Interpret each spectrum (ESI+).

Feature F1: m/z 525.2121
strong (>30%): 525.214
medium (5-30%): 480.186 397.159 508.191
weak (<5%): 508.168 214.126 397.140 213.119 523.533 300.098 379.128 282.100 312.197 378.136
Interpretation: Ion formula probably C30H29N4O5+. It comes off at 583 s.

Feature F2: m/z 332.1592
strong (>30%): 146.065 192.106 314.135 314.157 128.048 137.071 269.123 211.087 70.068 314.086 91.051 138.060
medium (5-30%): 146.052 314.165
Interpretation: No confident formula. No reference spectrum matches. It comes off at 584 s.

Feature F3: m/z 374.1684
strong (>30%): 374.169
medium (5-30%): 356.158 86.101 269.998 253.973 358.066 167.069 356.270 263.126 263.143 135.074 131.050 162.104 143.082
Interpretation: Ion formula probably C17H25N3NaO5+. Another ion of the same compound would help confirm this. It comes off at 584 s.

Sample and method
Source given for the study: vinegar
MS platform: Agilent 5977B,  TripleTOF5600
Material: commercial vinegar
Study: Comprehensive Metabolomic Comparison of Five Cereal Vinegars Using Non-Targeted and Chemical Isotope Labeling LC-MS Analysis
